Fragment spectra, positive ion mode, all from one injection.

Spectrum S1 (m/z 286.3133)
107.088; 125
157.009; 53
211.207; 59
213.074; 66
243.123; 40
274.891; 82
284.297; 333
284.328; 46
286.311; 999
Tentative composition C18H40NO+. This scan alone may not settle the call. Eluted at 614 s.

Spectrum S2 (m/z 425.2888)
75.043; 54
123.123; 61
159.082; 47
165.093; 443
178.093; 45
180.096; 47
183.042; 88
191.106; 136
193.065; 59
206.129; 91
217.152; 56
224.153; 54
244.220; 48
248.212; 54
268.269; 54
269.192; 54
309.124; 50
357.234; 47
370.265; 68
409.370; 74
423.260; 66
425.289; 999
Formula: undetermined. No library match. Eluted at 614 s.

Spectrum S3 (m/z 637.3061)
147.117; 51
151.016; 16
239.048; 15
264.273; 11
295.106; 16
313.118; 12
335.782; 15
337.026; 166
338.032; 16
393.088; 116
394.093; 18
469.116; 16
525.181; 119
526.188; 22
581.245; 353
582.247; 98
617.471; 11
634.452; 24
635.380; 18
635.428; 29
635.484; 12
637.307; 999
Tentative composition C33H51O8P2+. Estimated probability 0.58. Eluted at 616 s.
Structure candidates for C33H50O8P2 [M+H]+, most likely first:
CC(C)(C)c1ccc(OP2(=O)OCC3(CO2)COP(=O)(Oc2ccc(C(C)(C)C)cc2C(C)(C)C)OC3)c(C(C)(C)C)c1, p=0.47
not listed, p=0.53
Peak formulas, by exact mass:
m/z 637.307 C33H51O8P2+ precursor
m/z 581.245 C29H43O8P2+ loss of C4H8
m/z 525.181 C25H35O8P2+ loss of C8H16
m/z 393.088 C15H23O8P2+
m/z 337.026 C11H15O8P2+
m/z 239.048 C11H12O4P+
m/z 151.016 C4H8O4P+
m/z 147.117 C11H15+

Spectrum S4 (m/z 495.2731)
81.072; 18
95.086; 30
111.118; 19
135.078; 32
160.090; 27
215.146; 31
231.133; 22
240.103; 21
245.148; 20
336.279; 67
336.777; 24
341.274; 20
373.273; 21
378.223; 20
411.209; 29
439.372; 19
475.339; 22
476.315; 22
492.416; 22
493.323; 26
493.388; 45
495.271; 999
Tentative composition C28H40NaO6+. Eluted at 617 s.

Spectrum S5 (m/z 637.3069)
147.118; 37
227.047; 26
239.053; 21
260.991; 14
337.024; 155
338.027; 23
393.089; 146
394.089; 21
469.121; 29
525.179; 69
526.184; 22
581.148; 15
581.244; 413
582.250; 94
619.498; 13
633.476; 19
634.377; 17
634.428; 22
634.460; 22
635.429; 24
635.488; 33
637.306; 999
Tentative composition C33H51O8P2+. Estimated probability 0.58. Eluted at 618 s.
Structure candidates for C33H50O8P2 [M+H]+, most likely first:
CC(C)(C)c1ccc(OP2(=O)OCC3(CO2)COP(=O)(Oc2ccc(C(C)(C)C)cc2C(C)(C)C)OC3)c(C(C)(C)C)c1, p=0.47
not listed, p=0.53
Peak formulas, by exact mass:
m/z 637.306 C33H51O8P2+ precursor
m/z 581.244 C29H43O8P2+ loss of C4H8
m/z 469.121 C21H27O8P2+ loss of C12H24
m/z 393.089 C15H23O8P2+
m/z 337.024 C11H15O8P2+
m/z 227.047 C10H12O4P+
m/z 147.118 C11H15+

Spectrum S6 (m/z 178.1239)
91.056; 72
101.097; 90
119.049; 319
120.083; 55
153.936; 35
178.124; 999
Ion formula C11H16NO+; adduct and structure open. This scan alone may not settle the call. Eluted at 622 s.

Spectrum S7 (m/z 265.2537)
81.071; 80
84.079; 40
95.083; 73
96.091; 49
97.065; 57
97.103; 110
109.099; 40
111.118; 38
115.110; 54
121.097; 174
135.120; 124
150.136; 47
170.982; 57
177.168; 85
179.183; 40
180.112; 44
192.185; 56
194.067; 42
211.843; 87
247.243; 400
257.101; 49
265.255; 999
Losses from the precursor: H2O to 247.243. By mass alone: 111.118 C8H15+, 81.071 C6H9+. Formula: undetermined. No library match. Eluted at 624 s.

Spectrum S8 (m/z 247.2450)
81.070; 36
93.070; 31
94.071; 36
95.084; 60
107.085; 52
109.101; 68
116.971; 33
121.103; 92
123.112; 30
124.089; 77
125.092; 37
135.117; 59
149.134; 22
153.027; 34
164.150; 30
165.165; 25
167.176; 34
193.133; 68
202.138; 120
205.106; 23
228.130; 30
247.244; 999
By mass alone: 165.165 C12H21+. Formula: undetermined. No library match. Eluted at 625 s.

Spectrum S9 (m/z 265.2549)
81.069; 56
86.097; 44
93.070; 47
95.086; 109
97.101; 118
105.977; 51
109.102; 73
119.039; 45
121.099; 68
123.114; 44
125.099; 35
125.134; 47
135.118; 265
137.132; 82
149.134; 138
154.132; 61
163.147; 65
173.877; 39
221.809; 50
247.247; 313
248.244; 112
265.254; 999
By mass alone: 149.134 C11H17+, 135.118 C10H15+, 125.134 C9H17+, 109.102 C8H13+. Formula: undetermined. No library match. Eluted at 626 s.

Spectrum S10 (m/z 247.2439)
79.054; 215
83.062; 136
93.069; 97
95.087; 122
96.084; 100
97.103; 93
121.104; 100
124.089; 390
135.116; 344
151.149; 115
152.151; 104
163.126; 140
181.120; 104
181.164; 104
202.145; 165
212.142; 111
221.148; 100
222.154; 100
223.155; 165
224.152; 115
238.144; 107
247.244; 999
Ion formula C18H31+; adduct and structure open. This scan alone may not settle the call. Some main peaks are unassigned, so the spectrum may be mixed. Eluted at 627 s.

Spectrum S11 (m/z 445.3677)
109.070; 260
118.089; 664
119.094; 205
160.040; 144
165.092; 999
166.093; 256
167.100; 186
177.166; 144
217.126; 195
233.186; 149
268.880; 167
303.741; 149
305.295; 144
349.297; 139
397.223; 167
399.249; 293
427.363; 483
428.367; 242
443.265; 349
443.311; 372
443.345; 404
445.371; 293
Tentative composition C29H49O3+. Some main peaks are unassigned, so the spectrum may be mixed. Eluted at 627 s.

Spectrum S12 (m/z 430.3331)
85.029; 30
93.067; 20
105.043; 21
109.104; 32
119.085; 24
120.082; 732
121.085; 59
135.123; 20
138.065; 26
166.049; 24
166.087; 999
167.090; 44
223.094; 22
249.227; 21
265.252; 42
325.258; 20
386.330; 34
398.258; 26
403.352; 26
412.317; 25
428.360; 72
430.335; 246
Ion formula C27H44NO3+; adduct and structure open. This scan alone may not settle the call. Estimated probability 0.96. Eluted at 628 s.
Peak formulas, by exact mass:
m/z 430.335 C27H44NO3+ precursor
m/z 166.087 C9H12NO2+
m/z 120.082 C8H10N+

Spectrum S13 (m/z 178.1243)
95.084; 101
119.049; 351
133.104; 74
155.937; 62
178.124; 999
Tentative composition C11H16NO+. This scan alone may not settle the call. Estimated probability 0.88. Eluted at 628 s.
Peak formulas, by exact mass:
m/z 178.124 C11H16NO+ precursor
m/z 119.049 C8H7O+ loss of C3H9N

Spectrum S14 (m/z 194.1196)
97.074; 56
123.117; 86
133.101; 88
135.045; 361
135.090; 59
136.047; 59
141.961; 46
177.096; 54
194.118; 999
Formula: undetermined. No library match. Eluted at 629 s.

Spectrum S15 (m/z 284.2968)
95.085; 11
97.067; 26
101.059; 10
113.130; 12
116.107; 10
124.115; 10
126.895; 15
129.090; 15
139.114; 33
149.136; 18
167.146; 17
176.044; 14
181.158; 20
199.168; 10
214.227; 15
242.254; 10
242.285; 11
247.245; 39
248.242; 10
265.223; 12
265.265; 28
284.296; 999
Tentative composition C18H38NO+. This scan alone may not settle the call. Eluted at 629 s.

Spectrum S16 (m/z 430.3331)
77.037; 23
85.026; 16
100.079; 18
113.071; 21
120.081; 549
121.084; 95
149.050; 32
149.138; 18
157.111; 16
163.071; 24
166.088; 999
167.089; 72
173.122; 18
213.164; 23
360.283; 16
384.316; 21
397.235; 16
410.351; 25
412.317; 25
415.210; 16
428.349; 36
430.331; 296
C27H44NO3+; most likely C27H43NO3 as [M+H]+. No structure assigned. This scan alone may not settle the call. Estimated probability 0.91. Eluted at 629 s.
Peak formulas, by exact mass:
m/z 430.331 C27H44NO3+ precursor
m/z 166.088 C9H12NO2+
m/z 120.081 C8H10N+

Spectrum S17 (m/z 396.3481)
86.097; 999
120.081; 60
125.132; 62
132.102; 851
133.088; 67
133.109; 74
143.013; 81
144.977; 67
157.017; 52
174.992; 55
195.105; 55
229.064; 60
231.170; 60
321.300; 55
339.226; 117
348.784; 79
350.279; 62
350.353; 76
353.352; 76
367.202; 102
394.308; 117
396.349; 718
A weak lead: FA 18:1 amide of leucine, C24H45NO3, [M+H]+. Estimated probability 0.58. Eluted at 629 s.
Peak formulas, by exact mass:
m/z 396.349 C24H46NO3+ precursor
m/z 132.102 C6H14NO2+
m/z 120.081 C8H10N+
m/z 86.097 C5H12N+

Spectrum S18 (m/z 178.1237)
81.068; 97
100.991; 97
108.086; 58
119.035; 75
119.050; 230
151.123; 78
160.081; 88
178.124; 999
Ion formula C11H16NO+; adduct and structure open. This scan alone may not settle the call. Eluted at 629 s.

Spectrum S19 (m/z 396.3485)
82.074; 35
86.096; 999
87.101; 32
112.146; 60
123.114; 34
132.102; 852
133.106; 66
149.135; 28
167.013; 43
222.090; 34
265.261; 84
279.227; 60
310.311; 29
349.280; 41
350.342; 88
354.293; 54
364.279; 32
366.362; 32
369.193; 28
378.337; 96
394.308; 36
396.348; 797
Ion formula C24H46NO3+; adduct and structure open. This scan alone may not settle the call. Eluted at 630 s.

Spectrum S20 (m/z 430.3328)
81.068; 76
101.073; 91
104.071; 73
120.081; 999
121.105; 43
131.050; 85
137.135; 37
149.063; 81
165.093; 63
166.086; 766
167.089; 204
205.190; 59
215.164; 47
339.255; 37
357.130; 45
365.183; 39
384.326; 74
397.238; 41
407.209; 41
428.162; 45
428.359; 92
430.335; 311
Ion formula C27H44NO3+; adduct and structure open. This scan alone may not settle the call. Estimated probability 0.96. Eluted at 630 s.
Peak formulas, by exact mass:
m/z 430.335 C27H44NO3+ precursor
m/z 384.326 C26H42NO+ loss of CH2O2
m/z 165.093 C10H13O2+
m/z 131.050 C9H7O+
m/z 120.081 C8H10N+
m/z 104.071 C4H10NO2+

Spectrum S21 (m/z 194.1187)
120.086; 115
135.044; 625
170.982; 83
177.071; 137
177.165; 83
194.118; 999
Tentative composition C11H16NO2+. Estimated probability 0.83. Eluted at 631 s.
Peak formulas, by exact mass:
m/z 194.118 C11H16NO2+ precursor
m/z 135.044 C8H7O2+ loss of C3H9N

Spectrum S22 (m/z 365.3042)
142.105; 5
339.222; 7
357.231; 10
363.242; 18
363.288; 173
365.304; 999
Tentative composition C21H42NaO3+. Eluted at 631 s.

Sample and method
Species: Mus musculus
MS platform: maXis
Preparation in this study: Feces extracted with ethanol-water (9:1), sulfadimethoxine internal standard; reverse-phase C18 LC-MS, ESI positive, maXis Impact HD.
Health: NASH, obese, no b or t cells
Time: 11 months
Genotype: Rag1 knockout
Antibiotics: none
Material: feces
Extract: ethanol-water (9:1)
Strain: C57Bl/6
Method: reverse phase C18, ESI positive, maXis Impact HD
Treatment: high-fat diet
Dataset: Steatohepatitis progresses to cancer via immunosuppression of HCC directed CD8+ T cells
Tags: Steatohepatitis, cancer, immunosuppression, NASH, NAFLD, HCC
